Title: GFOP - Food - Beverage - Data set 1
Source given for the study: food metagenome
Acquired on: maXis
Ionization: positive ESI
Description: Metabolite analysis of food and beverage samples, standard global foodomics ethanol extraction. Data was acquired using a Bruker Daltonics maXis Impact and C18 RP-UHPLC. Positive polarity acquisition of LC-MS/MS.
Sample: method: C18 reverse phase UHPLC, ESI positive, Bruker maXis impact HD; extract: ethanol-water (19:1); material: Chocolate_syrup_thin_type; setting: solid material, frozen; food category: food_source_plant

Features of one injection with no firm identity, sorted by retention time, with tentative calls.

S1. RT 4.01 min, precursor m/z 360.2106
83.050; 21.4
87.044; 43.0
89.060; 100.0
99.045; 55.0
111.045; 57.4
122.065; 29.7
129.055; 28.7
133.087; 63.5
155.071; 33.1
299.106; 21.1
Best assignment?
By mass alone: 89.060 C4H9O2+, 87.044 C4H7O2+. Commonly read as 89.060 (polyethylene glycol unit), though other structures fit.

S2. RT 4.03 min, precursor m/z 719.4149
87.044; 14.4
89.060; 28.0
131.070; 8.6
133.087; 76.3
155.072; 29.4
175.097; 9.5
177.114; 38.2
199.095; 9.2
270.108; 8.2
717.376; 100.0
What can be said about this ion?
By mass alone: 89.060 C4H9O2+, 87.044 C4H7O2+. Commonly read as 89.060 (polyethylene glycol unit), though other structures fit.

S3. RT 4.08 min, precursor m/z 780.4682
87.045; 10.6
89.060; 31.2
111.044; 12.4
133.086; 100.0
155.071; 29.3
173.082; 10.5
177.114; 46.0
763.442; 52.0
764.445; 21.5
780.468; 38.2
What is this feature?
Neutral losses: NH3 to 763.442. By mass alone: 89.060 C4H9O2+, 87.045 C4H7O2+. Commonly read as 89.060 (polyethylene glycol unit), though other structures fit.

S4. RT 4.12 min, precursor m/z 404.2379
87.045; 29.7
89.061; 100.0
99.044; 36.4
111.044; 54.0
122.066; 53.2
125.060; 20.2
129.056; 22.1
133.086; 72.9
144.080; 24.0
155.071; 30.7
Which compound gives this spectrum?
By mass alone: 89.061 C4H9O2+, 87.045 C4H7O2+. Commonly read as 89.061 (polyethylene glycol unit), though other structures fit.

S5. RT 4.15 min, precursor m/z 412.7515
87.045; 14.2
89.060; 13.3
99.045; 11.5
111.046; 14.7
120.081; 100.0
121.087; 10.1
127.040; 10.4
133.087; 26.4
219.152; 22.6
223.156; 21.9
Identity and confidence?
By mass alone: 89.060 C4H9O2+, 87.045 C4H7O2+.

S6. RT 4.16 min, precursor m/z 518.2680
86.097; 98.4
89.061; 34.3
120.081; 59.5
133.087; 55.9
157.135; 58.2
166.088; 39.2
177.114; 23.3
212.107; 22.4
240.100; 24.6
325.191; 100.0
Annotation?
By mass alone: 89.061 C4H9O2+, 86.097 C5H12N+. Commonly read as 89.061 (polyethylene glycol unit), 86.097 (leucine or isoleucine immonium), though other structures fit. Ranked ion formulas (unconfirmed): C28H41NO6P+ (86% of fragment height).

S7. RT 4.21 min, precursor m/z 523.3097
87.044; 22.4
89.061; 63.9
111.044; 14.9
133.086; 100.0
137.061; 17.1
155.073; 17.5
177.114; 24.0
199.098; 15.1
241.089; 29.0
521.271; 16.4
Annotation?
By mass alone: 89.061 C4H9O2+, 87.044 C4H7O2+. Commonly read as 89.061 (polyethylene glycol unit), though other structures fit.

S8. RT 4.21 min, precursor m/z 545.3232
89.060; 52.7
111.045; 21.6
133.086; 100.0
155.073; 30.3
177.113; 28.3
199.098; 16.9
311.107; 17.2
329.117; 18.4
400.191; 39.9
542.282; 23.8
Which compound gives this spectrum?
By mass alone: 89.060 C4H9O2+. Commonly read as 89.060 (polyethylene glycol unit), though other structures fit.

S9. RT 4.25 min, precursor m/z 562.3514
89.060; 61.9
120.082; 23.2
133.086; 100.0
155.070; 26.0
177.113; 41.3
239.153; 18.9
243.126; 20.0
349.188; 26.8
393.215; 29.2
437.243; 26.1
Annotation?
By mass alone: 89.060 C4H9O2+. Commonly read as 89.060 (polyethylene glycol unit), though other structures fit.

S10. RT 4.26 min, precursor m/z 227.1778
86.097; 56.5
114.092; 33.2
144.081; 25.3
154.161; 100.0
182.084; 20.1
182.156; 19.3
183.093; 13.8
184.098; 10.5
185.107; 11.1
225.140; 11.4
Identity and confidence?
The ion is C12H23N2O2+. A better scan would help confirm this. Some main peaks are unassigned, so the spectrum may be mixed.

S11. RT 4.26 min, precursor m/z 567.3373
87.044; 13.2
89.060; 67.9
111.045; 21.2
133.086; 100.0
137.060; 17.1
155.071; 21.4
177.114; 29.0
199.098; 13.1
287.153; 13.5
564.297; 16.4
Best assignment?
By mass alone: 89.060 C4H9O2+, 87.044 C4H7O2+. Commonly read as 89.060 (polyethylene glycol unit), though other structures fit.

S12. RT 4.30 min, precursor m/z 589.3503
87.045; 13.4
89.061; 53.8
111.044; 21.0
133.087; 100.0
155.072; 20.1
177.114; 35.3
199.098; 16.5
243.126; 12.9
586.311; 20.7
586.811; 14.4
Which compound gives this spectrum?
By mass alone: 89.061 C4H9O2+, 87.045 C4H7O2+. Commonly read as 89.061 (polyethylene glycol unit), though other structures fit.

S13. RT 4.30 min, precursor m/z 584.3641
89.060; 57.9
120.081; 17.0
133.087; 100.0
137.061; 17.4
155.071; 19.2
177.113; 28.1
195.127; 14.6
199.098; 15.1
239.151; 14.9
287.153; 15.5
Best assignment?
By mass alone: 89.060 C4H9O2+. Commonly read as 89.060 (polyethylene glycol unit), though other structures fit.

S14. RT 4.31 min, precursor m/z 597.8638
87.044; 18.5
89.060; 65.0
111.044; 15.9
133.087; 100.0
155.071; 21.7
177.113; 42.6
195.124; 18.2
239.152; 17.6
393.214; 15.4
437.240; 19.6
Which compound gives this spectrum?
By mass alone: 89.060 C4H9O2+, 87.044 C4H7O2+. Commonly read as 89.060 (polyethylene glycol unit), though other structures fit.

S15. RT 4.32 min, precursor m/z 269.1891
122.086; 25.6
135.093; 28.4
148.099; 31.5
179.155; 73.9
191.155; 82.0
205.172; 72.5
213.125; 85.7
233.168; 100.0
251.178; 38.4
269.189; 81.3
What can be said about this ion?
Neutral losses: H2O to 251.178, 2 H2O to 233.168, C4H8 to 213.125, CH2O2 + H2O to 205.172.

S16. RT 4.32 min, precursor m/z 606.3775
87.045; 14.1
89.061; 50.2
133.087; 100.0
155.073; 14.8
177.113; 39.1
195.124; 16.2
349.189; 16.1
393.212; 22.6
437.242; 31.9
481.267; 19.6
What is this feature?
By mass alone: 89.061 C4H9O2+, 87.045 C4H7O2+. Commonly read as 89.061 (polyethylene glycol unit), though other structures fit.

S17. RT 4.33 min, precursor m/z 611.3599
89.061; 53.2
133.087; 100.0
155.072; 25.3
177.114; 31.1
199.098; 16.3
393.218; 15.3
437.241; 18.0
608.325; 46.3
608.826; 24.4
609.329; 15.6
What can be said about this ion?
By mass alone: 89.061 C4H9O2+. Commonly read as 89.061 (polyethylene glycol unit), though other structures fit.

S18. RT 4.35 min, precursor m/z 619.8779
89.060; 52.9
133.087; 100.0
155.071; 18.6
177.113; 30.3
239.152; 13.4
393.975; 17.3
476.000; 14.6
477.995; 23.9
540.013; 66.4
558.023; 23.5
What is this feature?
By mass alone: 89.060 C4H9O2+. Commonly read as 89.060 (polyethylene glycol unit), though other structures fit.

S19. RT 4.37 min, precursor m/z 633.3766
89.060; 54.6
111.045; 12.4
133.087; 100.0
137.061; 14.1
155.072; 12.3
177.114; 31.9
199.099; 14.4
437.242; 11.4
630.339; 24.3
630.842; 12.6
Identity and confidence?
By mass alone: 111.045 C6H7O2+, 89.060 C4H9O2+. Commonly read as 89.060 (polyethylene glycol unit), though other structures fit.

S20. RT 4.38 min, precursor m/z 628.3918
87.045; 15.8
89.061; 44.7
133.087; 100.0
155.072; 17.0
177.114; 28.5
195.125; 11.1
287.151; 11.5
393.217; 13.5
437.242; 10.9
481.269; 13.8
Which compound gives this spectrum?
By mass alone: 89.061 C4H9O2+, 87.045 C4H7O2+. Commonly read as 89.061 (polyethylene glycol unit), though other structures fit.

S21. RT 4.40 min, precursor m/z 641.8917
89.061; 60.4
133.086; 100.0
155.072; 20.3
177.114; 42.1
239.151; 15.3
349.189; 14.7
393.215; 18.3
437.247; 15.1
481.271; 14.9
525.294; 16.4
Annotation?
By mass alone: 89.061 C4H9O2+. Commonly read as 89.061 (polyethylene glycol unit), though other structures fit.

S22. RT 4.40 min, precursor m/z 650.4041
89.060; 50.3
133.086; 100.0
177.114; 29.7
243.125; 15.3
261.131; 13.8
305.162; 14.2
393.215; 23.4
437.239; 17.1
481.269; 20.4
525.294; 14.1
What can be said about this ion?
By mass alone: 89.060 C4H9O2+. Commonly read as 89.060 (polyethylene glycol unit), though other structures fit.

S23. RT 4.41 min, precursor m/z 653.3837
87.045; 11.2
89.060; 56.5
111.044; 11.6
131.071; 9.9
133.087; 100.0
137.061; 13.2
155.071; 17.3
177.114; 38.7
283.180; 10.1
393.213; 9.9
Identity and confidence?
By mass alone: 89.060 C4H9O2+, 87.045 C4H7O2+. Commonly read as 89.060 (polyethylene glycol unit), though other structures fit.

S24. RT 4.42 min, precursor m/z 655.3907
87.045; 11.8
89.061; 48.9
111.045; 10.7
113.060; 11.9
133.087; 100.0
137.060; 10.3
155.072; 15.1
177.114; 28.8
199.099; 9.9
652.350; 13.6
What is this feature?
By mass alone: 89.061 C4H9O2+, 87.045 C4H7O2+. Commonly read as 89.061 (polyethylene glycol unit), though other structures fit.

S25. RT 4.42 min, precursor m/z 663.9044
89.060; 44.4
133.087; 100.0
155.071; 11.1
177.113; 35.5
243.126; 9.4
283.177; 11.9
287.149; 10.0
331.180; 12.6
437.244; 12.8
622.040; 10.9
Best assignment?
By mass alone: 89.060 C4H9O2+. Commonly read as 89.060 (polyethylene glycol unit), though other structures fit.

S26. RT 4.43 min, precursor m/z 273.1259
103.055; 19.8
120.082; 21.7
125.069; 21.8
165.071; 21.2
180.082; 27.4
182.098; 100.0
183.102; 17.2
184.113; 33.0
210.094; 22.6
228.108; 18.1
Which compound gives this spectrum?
Ranked ion formulas (unconfirmed): C12H21N2O3S+ (92% of fragment height).

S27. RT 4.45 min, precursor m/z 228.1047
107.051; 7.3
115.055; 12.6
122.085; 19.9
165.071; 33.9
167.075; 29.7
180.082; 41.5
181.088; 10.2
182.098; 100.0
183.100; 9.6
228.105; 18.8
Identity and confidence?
Neutral losses: CH2O2 to 182.098. Ranked ion formulas (unconfirmed): C11H18NO2S+ (59% of fragment height). The first would be C11H17NO2S as [M+H]+. If C11H18NO2S+: fragment formulas: 182.098 C10H16NS+, 180.082 C10H14NS+, 165.071 C10H13S+, 107.051 C4H11OS+.

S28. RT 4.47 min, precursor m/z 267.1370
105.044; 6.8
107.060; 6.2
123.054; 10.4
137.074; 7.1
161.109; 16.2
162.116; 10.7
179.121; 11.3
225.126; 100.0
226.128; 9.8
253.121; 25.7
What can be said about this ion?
Neutral losses: C2H2O to 225.126. Ranked ion formulas (unconfirmed): C10H23N2O4S+ (85% of fragment height).

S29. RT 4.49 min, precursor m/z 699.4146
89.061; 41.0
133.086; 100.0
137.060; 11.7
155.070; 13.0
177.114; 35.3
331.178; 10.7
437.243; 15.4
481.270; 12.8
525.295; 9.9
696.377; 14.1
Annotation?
By mass alone: 89.061 C4H9O2+. Commonly read as 89.061 (polyethylene glycol unit), though other structures fit.

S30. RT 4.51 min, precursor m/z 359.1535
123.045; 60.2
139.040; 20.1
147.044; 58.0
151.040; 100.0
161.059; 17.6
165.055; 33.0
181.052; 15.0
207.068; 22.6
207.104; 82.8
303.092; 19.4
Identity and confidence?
Neutral losses: C4H8 to 303.092. Ranked ion formulas (unconfirmed): C18H23N4O2S+ (94% of fragment height).

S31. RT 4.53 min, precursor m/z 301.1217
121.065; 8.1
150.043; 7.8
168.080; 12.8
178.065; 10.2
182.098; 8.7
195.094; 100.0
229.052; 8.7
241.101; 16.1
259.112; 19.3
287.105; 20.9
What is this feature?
Neutral losses: C2H2O to 259.112, C2H4O2 to 241.101. Ranked ion formulas (unconfirmed): C13H21N2O4S+ (100% of fragment height).

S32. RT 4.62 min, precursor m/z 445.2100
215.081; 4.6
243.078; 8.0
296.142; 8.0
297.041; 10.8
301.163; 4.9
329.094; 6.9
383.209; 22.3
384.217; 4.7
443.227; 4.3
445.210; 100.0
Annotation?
No confident match or formula.

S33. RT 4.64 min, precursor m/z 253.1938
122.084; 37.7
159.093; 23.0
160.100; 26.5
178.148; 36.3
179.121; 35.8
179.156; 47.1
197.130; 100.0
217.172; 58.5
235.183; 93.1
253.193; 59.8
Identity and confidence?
Neutral losses: H2O to 235.183, 2 H2O to 217.172, C4H8 to 197.130.

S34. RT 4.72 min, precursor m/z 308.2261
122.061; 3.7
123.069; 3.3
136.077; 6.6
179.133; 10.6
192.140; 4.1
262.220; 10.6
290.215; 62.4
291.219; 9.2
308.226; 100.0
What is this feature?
Neutral losses: H2O to 290.215, CH2O2 to 262.220. Ranked ion formulas (unconfirmed): C15H34NO3S+ (77% of fragment height).
